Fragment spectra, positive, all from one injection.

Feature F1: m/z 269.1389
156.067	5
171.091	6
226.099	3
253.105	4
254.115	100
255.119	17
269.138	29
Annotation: Ion formula probably C15H17N4O+. Eluted at 195 s.

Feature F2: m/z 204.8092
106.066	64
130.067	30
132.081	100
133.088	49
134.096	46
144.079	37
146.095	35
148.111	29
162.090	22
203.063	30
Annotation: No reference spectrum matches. No formula scored well. Eluted at 199 s.

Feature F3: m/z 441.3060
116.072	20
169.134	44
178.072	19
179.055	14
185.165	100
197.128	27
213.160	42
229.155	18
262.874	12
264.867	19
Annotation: Ion formula probably C22H41N4O5+. This scan alone may not settle the call. (p = 0.68). Eluted at 200 s.

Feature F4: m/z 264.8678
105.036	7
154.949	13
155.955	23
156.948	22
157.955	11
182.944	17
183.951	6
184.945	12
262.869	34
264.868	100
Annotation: Likely inorganic or metal-containing ion. (p = 0.80). Eluted at 201 s.

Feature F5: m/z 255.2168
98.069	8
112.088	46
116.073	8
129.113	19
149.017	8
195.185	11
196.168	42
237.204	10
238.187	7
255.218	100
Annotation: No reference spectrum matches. No formula scored well. Eluted at 204 s.

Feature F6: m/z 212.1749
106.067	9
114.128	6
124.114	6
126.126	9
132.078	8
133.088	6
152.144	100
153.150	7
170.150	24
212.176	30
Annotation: Ion formula probably C11H22N3O+. This scan alone may not settle the call. (p = 0.71). Eluted at 210 s.
Ranked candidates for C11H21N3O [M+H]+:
- 26% 6-epi-monanchorin, CCCCCC1OC2CCC1NC(=N)N2
- 8% 5-pentyl-9-oxa-2,4-diazabicyclo[4.2.1]non-2-en-3-amine, CCCCCC1N=C(N)NC2CCC1O2
- 66% other

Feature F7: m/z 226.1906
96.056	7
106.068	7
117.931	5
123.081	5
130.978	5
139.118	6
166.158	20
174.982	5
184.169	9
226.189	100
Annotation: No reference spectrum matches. No formula scored well. Low-mass fragments fit 123.081 C8H11O+. Eluted at 215 s.

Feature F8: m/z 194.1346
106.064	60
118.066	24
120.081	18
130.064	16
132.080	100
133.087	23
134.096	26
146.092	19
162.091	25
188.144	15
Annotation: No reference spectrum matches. No formula scored well. Eluted at 217 s.

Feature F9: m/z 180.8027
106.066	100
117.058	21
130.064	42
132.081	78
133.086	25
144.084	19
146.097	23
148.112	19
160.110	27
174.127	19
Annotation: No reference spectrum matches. No formula scored well. Eluted at 221 s.

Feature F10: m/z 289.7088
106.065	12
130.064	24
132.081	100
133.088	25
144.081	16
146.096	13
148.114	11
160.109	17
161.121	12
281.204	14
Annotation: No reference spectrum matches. No formula scored well. Eluted at 235 s.

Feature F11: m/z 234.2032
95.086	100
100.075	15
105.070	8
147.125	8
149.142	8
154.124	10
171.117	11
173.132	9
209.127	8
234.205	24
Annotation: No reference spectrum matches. No formula scored well. Eluted at 241 s.

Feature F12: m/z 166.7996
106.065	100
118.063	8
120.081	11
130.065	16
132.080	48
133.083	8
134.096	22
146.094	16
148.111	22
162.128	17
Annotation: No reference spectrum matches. No formula scored well. Eluted at 242 s.

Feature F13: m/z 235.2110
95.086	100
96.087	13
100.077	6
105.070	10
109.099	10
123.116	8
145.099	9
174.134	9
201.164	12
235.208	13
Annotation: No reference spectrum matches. No formula scored well. Eluted at 244 s.

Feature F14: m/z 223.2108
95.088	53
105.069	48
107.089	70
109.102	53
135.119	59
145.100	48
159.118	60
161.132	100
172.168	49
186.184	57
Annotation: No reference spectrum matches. No formula scored well. Eluted at 257 s.

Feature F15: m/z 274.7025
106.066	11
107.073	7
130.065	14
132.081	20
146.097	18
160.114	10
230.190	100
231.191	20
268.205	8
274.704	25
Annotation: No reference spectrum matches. No formula scored well. Eluted at 259 s.

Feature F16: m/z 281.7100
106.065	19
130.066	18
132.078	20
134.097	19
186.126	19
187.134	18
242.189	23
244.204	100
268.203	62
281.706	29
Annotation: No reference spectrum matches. No formula scored well. Eluted at 264 s.

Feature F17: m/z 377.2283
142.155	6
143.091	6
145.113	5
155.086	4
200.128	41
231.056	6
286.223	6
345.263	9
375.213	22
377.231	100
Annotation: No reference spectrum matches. Ranked ion formulas (unconfirmed): C17H33N2O7+ (score 0.08, explains 30%). Eluted at 286 s.

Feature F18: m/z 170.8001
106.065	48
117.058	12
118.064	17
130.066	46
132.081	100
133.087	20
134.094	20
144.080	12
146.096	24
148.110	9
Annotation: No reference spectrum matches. No formula scored well. Eluted at 286 s.

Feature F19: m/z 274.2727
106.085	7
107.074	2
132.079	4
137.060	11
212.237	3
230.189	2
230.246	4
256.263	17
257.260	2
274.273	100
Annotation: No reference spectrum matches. No formula scored well. Eluted at 294 s.

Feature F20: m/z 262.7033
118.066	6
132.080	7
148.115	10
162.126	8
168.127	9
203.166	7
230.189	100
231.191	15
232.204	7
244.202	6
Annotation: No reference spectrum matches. No formula scored well. Eluted at 296 s.

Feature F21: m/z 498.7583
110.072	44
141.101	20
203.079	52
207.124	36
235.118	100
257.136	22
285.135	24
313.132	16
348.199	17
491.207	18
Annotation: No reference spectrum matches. No formula scored well. Low-mass fragments fit 110.072 C5H8N3+. Commonly read as 110.072 (histidine immonium), though other structures fit. Eluted at 297 s.

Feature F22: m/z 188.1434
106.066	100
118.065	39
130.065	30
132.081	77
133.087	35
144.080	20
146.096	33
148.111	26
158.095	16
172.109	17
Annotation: Fragment formulas: 146.096 C10H12N+, 144.080 C10H10N+, 132.081 C9H10N+, 130.065 C9H8N+, 118.065 C8H8N+, 106.066 C7H8N+. Ion formula probably C13H18N+. (p = 0.70). Eluted at 302 s.

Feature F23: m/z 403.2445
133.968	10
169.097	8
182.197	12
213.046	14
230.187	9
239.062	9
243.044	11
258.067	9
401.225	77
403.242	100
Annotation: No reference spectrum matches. No formula scored well. Low-mass fragments fit 169.097 C8H13N2O2+. Eluted at 302 s.

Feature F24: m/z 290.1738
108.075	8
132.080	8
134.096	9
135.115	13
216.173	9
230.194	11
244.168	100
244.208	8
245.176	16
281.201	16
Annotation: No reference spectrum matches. No formula scored well. Losses from the precursor: CH2O2 to 244.168. Eluted at 306 s.

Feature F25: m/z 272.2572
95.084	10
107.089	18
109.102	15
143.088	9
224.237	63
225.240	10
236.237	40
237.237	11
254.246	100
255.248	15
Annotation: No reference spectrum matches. No formula scored well. Losses from the precursor: H2O to 254.246, 2 H2O to 236.237. Eluted at 307 s.

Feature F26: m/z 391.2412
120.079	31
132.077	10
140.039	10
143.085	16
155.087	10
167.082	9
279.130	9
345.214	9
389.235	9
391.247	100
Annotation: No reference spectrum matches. No formula scored well. Low-mass fragments fit 167.082 C8H11N2O2+, 143.085 C11H11+. Eluted at 316 s.

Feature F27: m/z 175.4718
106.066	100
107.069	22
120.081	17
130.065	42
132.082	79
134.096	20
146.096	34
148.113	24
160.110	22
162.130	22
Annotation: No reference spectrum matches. No formula scored well. Eluted at 317 s.

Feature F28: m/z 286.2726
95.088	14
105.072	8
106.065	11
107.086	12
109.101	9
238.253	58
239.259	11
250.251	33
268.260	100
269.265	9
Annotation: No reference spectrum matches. No formula scored well. Losses from the precursor: 2 H2O to 250.251. Eluted at 322 s.

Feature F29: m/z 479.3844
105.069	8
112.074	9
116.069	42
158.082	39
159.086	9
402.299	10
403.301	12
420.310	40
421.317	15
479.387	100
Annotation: Ion formula probably C28H51N2O4+. Eluted at 333 s.

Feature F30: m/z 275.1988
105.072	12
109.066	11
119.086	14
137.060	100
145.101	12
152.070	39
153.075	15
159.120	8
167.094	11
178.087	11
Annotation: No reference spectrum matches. No formula scored well. Low-mass fragments fit 145.101 C11H13+. Eluted at 335 s.

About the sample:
Organism listed for the study: Coral
Acquired on: Q Exactive
Title: Coral Organelles
Accession: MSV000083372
